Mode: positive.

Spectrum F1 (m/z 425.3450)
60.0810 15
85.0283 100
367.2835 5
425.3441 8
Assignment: Ion formula probably C25H46NO4+. What was isolated is the M+1 isotope of that ion. (p = 0.63). It comes off at 361 s. CE 27.5.

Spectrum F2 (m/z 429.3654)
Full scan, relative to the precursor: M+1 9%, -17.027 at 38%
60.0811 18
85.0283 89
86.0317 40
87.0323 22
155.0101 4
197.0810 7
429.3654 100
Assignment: Small ions: 85.0283 C4H5O2+, 60.0811 C3H10N+. Possible markers: 85.0283 (the acylcarnitine marker). It comes off at 363 s. CE 27.5.

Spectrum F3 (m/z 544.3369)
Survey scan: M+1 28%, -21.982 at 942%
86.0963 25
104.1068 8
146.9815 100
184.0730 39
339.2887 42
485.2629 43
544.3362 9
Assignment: Ion formula probably C26H52NNaO7P+. (p = 0.81). It comes off at 363 s. CE 27.5.
Assigned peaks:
86.0963 C5H12N+
104.1068 C5H14NO+
146.9815 C2H5NaO4P+
339.2887 C21H39O3+
485.2629 C23H43NaO7P+ (loss of C3H9N)
544.3362 precursor

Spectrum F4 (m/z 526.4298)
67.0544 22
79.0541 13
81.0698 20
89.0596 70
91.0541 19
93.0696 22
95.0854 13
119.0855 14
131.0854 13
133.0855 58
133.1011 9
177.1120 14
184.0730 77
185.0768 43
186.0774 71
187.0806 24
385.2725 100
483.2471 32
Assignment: Small ions: 133.1011 C10H13+, 133.0855 C6H13O3+, 131.0854 C10H11+, 119.0855 C9H11+, 95.0854 C7H11+, 93.0696 C7H9+, 91.0541 C7H7+, 89.0596 C4H9O2+, 81.0698 C6H9+, 79.0541 C6H7+, 67.0544 C5H7+. Possible markers: 133.0855 (polyethylene glycol unit), 91.0541 (benzyl or tropylium), 89.0596 (polyethylene glycol unit). The spectrum may be mixed. It comes off at 364 s. CE 27.5.

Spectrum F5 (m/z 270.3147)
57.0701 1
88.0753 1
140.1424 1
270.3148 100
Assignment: Ion formula C18H40N+; adduct and structure open. A better scan would help confirm this. It comes off at 367 s. CE 27.5.

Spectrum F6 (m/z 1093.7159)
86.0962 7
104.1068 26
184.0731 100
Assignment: Small ions: 104.1068 C5H14NO+, 86.0962 C5H12N+. Possible markers: 104.1068 (choline). It comes off at 368 s. CE 27.5.

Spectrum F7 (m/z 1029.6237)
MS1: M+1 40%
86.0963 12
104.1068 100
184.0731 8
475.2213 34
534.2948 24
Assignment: Ion formula probably C48H100KN2O14P2+. Another ion of the same compound would help confirm this. (p = 0.69). It comes off at 368 s. CE 27.5.
Assigned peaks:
86.0963 C5H12N+
104.1068 C5H14NO+

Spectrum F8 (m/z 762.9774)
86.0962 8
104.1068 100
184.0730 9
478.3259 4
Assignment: Small ions: 104.1068 C5H14NO+, 86.0962 C5H12N+. Possible markers: 104.1068 (choline). It comes off at 371 s. CE 27.5.

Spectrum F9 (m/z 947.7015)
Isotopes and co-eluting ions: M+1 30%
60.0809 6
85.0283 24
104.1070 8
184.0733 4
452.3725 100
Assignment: Small ions: 104.1070 C5H14NO+, 85.0283 C4H5O2+, 60.0809 C3H10N+. Possible markers: 85.0283 (the acylcarnitine marker). It comes off at 371 s. CE 27.5.

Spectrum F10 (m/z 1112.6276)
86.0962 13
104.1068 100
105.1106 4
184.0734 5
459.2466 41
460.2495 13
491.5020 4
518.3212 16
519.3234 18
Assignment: Small ions: 104.1068 C5H14NO+, 86.0962 C5H12N+. Possible markers: 104.1068 (choline). It comes off at 373 s. CE 27.5.

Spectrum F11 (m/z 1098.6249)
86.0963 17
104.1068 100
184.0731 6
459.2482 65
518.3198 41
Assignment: Small ions: 104.1068 C5H14NO+, 86.0963 C5H12N+. Possible markers: 104.1068 (choline). It comes off at 373 s. CE 27.5.

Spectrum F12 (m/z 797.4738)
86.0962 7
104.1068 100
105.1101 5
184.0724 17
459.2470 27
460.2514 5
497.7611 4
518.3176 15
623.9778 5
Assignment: Small ions: 104.1068 C5H14NO+, 86.0962 C5H12N+. Possible markers: 104.1068 (choline). It comes off at 374 s. CE 27.5.

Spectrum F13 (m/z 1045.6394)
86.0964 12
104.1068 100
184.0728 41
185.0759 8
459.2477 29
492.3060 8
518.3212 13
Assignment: Small ions: 104.1068 C5H14NO+, 86.0964 C5H12N+. Possible markers: 104.1068 (choline). It comes off at 374 s. CE 27.5.

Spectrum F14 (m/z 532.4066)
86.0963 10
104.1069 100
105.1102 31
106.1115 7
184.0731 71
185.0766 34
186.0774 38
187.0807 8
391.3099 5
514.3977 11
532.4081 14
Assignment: Neutral losses: H2O to 514.3977. Small ions: 104.1069 C5H14NO+, 86.0963 C5H12N+. Possible markers: 104.1069 (choline). It comes off at 375 s. CE 27.5.

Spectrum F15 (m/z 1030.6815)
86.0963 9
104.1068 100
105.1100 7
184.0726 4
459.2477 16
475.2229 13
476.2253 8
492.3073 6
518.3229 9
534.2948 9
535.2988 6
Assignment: Ion formula probably C48H103N3NaO14P2+. Another ion of the same compound would help confirm this. (p = 0.90) The spectrum may be mixed. It comes off at 375 s. CE 27.5.
Assigned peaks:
86.0963 C5H12N+
104.1068 C5H14NO+

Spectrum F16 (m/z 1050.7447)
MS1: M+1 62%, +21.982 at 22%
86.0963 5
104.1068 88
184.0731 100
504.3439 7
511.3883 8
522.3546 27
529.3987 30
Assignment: Small ions: 104.1068 C5H14NO+, 86.0963 C5H12N+. Possible markers: 104.1068 (choline). It comes off at 377 s. CE 27.5.

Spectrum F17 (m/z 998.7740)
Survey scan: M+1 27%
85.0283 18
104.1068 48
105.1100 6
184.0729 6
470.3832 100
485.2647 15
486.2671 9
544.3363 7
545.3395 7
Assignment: Small ions: 104.1068 C5H14NO+, 85.0283 C4H5O2+. Possible markers: 104.1068 (choline). It comes off at 379 s. CE 27.5.

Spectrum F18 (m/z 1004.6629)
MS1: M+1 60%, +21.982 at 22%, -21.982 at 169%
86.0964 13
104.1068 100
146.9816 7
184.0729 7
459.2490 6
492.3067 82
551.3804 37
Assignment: Small ions: 104.1068 C5H14NO+, 86.0964 C5H12N+. Possible markers: 104.1068 (choline). It comes off at 382 s. CE 27.5.

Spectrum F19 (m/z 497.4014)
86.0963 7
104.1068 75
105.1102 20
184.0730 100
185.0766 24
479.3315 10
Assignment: Small ions: 104.1068 C5H14NO+, 86.0963 C5H12N+. Possible markers: 104.1068 (choline). The spectrum may be mixed. It comes off at 384 s. CE 27.5.

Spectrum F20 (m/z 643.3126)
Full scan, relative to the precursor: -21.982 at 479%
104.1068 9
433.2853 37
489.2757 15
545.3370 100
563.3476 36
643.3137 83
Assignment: Ion C29H53N2NaO8PS+, likely [M+Na]+ of C29H53N2O8PS; structure open. Another ion of the same compound would help confirm this. (p = 0.88). It comes off at 385 s. CE 27.5.
Assigned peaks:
104.1068 C5H14NO+
545.3370 C29H50N2NaO4S+ (loss of H3PO4)
563.3476 C29H52N2NaO5S+ (loss of HPO3)
643.3137 precursor

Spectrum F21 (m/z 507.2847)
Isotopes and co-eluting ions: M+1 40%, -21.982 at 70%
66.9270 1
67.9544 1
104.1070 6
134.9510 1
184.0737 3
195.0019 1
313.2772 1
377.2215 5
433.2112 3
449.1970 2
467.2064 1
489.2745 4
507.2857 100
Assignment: Neutral losses: H2O to 489.2745. Small ions: 104.1070 C5H14NO+. Possible markers: 104.1070 (choline). Candidate ion formulas, none certain: C25H44N2NaO5S+ (77% of fragment height). It comes off at 385 s. CE 27.5.

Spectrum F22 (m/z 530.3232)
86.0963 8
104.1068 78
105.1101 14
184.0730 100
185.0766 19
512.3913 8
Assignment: Ion C27H49NO7P+, likely [M+H]+ of C27H48NO7P; structure open. (p = 0.82) The spectrum may be mixed. It comes off at 385 s. CE 27.5.
Assigned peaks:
86.0963 C5H12N+
104.1068 C5H14NO+

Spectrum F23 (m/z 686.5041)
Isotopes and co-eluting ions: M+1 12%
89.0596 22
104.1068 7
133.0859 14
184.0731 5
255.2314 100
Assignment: [M+NH4]+ of C34H68O12; a weak lead is CCCCCCCCCCCCCC(=O)OCCOCCOCCOCCOCCOCCOCCOCCOCCOCCO or something close to it. (p = 0.61). It comes off at 387 s. CE 27.5.
Ranked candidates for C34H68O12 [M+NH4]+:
61% CCCCCCCCCCCCCC(=O)OCCOCCOCCOCCOCCOCCOCCOCCOCCOCCO
39% other
Assigned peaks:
89.0596 C4H9O2+
133.0859 C6H13O3+
255.2314 C16H31O2+

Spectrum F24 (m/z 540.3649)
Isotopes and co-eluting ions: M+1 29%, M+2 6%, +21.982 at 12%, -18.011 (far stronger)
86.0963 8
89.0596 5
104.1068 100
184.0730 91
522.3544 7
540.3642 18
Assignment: A weak lead: LPC 18:0;O, C26H54NO8P, [M+H]+. (p = 0.83). It comes off at 387 s. CE 27.5.
Assigned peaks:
86.0963 C5H12N+
89.0596 C4H9O2+
104.1068 C5H14NO+
522.3544 C26H53NO7P+ (loss of H2O)
540.3642 precursor

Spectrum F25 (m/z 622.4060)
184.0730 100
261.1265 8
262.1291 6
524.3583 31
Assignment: Probably PC 23:1;O, C31H60NO9P, as [M+H]+. (p = 0.71) The spectrum may be mixed. It comes off at 388 s. CE 27.5.
Assigned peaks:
261.1265 C19H17O+
262.1291 C11H20NO6+

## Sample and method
Instrument: Thermo Q Exactive Orbitrap
Run type: pooled QC
Method: positive mode
Sample metadata: chromatography: Reversed phase; Imtakt Cadenza CD-C18 (150 x 2.1mm, 3um); sample source: Heart; material: Heart; genotype: WT
Project: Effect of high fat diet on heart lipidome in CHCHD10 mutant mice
